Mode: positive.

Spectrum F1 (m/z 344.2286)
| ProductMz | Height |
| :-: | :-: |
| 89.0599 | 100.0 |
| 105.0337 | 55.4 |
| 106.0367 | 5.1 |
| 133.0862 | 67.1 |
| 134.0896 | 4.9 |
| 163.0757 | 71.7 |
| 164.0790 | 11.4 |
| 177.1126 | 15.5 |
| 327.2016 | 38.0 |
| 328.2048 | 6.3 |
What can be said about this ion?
Likely heptaethylene glycol, OCCOCCOCCOCCOCCOCCOCCO (C14H30O8, [M+NH4]+). Retention 344 s.
Candidates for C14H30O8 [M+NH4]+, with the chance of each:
- heptaethylene glycol, OCCOCCOCCOCCOCCOCCOCCO 0.89
- not listed 0.11
Fragment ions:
- m/z 327.2016 C14H31O8+ loss of NH3
- m/z 177.1126 C8H17O4+ from *CCOCCOCCOCCO
- m/z 163.0757 C10H11O2+ loss of C4H23NO6
- m/z 133.0862 C6H13O3+ from *CCOCCOCCO
- m/z 105.0337 C7H5O+
- m/z 89.0599 C4H9O2+ from *CCOCCO

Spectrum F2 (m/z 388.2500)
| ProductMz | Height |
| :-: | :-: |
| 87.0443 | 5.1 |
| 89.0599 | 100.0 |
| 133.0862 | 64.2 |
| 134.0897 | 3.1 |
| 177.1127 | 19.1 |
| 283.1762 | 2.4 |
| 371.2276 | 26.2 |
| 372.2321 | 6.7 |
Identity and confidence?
Fragments with one fitting formula: 89.0599 C4H9O2+, 87.0443 C4H7O2+. Possible markers: 89.0599 (polyethylene glycol unit). Ranked ion formulas (unconfirmed): C20H38NO4S+ (score 0.11, explains 83%). Retention 347 s.

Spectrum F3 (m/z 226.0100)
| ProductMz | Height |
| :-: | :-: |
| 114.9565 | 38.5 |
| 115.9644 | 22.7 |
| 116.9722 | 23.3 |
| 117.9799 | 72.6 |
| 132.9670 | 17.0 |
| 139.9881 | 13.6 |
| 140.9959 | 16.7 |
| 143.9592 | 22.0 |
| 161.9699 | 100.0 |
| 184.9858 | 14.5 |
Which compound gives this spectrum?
Reads as inorganic or metal-containing ion. Retention 347 s.

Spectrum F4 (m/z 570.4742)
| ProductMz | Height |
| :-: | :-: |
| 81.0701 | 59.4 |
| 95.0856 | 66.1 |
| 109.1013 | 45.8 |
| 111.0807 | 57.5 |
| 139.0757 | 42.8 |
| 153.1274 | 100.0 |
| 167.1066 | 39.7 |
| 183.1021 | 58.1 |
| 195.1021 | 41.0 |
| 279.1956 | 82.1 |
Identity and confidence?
The ion is C33H64NO6+. A better scan would help confirm this. Retention 353 s.
Fragment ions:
- m/z 279.1956 C17H27O3+
- m/z 195.1021 C11H15O3+
- m/z 183.1021 C10H15O3+
- m/z 167.1066 C10H15O2+
- m/z 153.1274 C10H17O+
- m/z 139.0757 C8H11O2+
- m/z 111.0807 C7H11O+
- m/z 109.1013 C8H13+
- m/z 95.0856 C7H11+
- m/z 81.0701 C6H9+

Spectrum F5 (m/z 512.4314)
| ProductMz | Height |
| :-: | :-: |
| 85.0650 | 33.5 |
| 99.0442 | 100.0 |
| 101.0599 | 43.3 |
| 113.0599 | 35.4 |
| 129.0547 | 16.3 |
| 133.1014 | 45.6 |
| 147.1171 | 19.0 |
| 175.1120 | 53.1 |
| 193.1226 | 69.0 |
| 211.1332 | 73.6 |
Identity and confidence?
Likely formula C30H54O5 ([M+NH4]+, ion C30H58NO5+). Retention 354 s.
Fragment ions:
- m/z 211.1332 C12H19O3+
- m/z 193.1226 C12H17O2+
- m/z 175.1120 C12H15O+
- m/z 147.1171 C11H15+
- m/z 133.1014 C10H13+
- m/z 129.0547 C6H9O3+
- m/z 113.0599 C6H9O2+
- m/z 101.0599 C5H9O2+
- m/z 99.0442 C5H7O2+
- m/z 85.0650 C5H9O+

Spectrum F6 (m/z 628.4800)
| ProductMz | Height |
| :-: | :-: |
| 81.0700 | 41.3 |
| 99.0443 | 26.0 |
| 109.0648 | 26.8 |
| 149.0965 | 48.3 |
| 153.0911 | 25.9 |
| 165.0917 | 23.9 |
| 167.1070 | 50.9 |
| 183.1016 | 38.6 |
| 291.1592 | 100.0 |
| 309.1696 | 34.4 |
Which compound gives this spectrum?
Best ion formula, uncertain: C35H66NO8+. Retention 355 s.
Fragment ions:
- m/z 309.1696 C17H25O5+
- m/z 291.1592 C17H23O4+
- m/z 183.1016 C10H15O3+
- m/z 167.1070 C10H15O2+
- m/z 165.0917 C10H13O2+
- m/z 153.0911 C9H13O2+
- m/z 149.0965 C10H13O+
- m/z 109.0648 C7H9O+
- m/z 99.0443 C5H7O2+
- m/z 81.0700 C6H9+

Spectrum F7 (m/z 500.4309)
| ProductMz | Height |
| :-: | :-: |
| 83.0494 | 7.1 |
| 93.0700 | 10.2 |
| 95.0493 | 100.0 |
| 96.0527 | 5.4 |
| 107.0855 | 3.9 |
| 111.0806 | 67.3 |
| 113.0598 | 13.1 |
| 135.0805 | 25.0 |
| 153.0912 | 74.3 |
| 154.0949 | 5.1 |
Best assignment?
Ranked ion formulas (unconfirmed): C29H58NO5+ (score 0.66, explains 85%). Under C29H58NO5+: fragments: 153.0912 C9H13O2+, 135.0805 C9H11O+, 113.0598 C6H9O2+, 111.0806 C7H11O+, 95.0493 C6H7O+, 93.0700 C7H9+, 83.0494 C5H7O+. Retention 357 s.

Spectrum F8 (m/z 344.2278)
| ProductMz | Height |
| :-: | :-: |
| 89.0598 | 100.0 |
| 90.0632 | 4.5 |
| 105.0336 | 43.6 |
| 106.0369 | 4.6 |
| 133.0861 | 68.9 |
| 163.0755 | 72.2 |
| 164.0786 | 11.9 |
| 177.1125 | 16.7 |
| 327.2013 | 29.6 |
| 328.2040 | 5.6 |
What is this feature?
Likely heptaethylene glycol, OCCOCCOCCOCCOCCOCCOCCO (C14H30O8, [M+NH4]+). Retention 359 s.
Candidates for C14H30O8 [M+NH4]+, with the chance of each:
- heptaethylene glycol, OCCOCCOCCOCCOCCOCCOCCO 0.89
- not listed 0.11
Fragment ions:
- m/z 327.2013 C14H31O8+ loss of NH3
- m/z 177.1125 C8H17O4+ from *CCOCCOCCOCCO
- m/z 163.0755 C10H11O2+ loss of C4H23NO6
- m/z 133.0861 C6H13O3+ from *CCOCCOCCO
- m/z 105.0336 C7H5O+
- m/z 89.0598 C4H9O2+ from *CCOCCO

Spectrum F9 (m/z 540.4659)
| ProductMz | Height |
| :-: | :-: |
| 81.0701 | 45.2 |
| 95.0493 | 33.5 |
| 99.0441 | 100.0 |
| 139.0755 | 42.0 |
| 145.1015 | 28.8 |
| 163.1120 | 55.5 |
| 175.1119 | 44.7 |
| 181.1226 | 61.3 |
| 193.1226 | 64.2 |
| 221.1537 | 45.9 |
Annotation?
Fragments with one fitting formula: 145.1015 C11H13+, 81.0701 C6H9+. Ranked ion formulas (unconfirmed): C32H62NO5+ (score 0.35, explains 100%). Retention 362 s.

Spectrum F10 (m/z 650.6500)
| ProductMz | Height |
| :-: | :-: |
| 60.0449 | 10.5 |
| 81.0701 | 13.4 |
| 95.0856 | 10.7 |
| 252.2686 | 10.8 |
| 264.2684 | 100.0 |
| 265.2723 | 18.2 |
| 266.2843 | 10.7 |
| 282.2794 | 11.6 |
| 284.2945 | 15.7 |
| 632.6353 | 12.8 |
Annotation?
A weak lead: Cer 42:1;O2, C42H83NO3, [M+H]+. Retention 362 s.
Fragment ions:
- m/z 632.6353 C42H82NO2+ loss of H2O
- m/z 284.2945 C18H38NO+
- m/z 282.2794 C18H36NO+
- m/z 266.2843 C18H36N+
- m/z 264.2684 C18H34N+
- m/z 252.2686 C17H34N+
- m/z 95.0856 C7H11+
- m/z 81.0701 C6H9+
- m/z 60.0449 C2H6NO+

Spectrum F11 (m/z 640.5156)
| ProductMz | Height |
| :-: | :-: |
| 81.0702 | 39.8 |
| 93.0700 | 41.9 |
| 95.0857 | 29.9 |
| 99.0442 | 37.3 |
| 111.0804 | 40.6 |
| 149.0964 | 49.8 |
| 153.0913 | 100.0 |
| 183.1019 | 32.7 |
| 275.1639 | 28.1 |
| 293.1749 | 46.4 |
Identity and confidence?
Likely formula C37H66O7 ([M+NH4]+, ion C37H70NO7+). A better scan would help confirm this. Retention 363 s.
Fragment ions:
- m/z 293.1749 C17H25O4+
- m/z 275.1639 C17H23O3+
- m/z 183.1019 C10H15O3+
- m/z 153.0913 C9H13O2+
- m/z 149.0964 C10H13O+
- m/z 111.0804 C7H11O+
- m/z 99.0442 C5H7O2+
- m/z 95.0857 C7H11+
- m/z 93.0700 C7H9+
- m/z 81.0702 C6H9+

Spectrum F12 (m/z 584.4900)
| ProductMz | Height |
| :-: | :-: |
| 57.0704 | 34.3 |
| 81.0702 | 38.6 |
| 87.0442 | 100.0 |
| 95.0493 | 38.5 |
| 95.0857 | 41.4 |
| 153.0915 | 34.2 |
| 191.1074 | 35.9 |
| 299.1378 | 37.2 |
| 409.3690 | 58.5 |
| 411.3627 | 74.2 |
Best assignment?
Best ion formula, uncertain: C34H66NO6+. Retention 367 s.
Fragment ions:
- m/z 409.3690 C26H49O3+ loss of C8H17NO3
- m/z 191.1074 C12H15O2+
- m/z 153.0915 C9H13O2+
- m/z 95.0857 C7H11+
- m/z 95.0493 C6H7O+
- m/z 87.0442 C4H7O2+
- m/z 81.0702 C6H9+
- m/z 57.0704 C4H9+

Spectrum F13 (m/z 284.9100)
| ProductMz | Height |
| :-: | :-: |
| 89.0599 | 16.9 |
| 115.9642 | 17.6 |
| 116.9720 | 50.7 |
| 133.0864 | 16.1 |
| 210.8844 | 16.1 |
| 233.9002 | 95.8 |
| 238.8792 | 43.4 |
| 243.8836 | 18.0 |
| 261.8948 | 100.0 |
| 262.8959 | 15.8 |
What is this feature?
Reads as inorganic or metal-containing ion. Retention 368 s.

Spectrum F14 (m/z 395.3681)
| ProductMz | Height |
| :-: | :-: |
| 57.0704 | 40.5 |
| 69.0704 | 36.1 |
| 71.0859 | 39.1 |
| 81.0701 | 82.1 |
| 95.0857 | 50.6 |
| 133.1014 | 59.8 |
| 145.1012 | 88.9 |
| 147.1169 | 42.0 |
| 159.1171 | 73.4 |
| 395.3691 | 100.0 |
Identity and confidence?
Likely formula C29H50O2 ([M+H-2H2O]+, ion C29H47+). Retention 370 s.
Fragment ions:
- m/z 395.3691 C29H47+ (precursor)
- m/z 159.1171 C12H15+
- m/z 147.1169 C11H15+
- m/z 145.1012 C11H13+
- m/z 133.1014 C10H13+
- m/z 95.0857 C7H11+
- m/z 81.0701 C6H9+
- m/z 71.0859 C5H11+
- m/z 69.0704 C5H9+
- m/z 57.0704 C4H9+

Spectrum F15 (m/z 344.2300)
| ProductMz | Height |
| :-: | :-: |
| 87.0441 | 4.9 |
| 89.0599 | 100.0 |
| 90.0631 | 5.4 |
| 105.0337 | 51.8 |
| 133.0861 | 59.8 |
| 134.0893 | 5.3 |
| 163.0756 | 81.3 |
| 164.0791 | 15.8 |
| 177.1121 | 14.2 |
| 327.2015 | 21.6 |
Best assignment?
Likely heptaethylene glycol, OCCOCCOCCOCCOCCOCCOCCO (C14H30O8, [M+NH4]+). Retention 370 s.
Candidates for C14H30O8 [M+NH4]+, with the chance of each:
- heptaethylene glycol, OCCOCCOCCOCCOCCOCCOCCO 0.89
- not listed 0.11
Fragment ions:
- m/z 327.2015 C14H31O8+ loss of NH3
- m/z 177.1121 C8H17O4+ from *CCOCCOCCOCCO
- m/z 163.0756 C10H11O2+ loss of C4H23NO6
- m/z 133.0861 C6H13O3+ from *CCOCCOCCO
- m/z 105.0337 C7H5O+
- m/z 89.0599 C4H9O2+ from *CCOCCO
- m/z 87.0441 C4H7O2+

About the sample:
Organism: Homo sapiens
Acquired on: Q Exactive
Extract: ethanol-water (9:1)
Method: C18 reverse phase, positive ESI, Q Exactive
Material: feces
Time: day 2
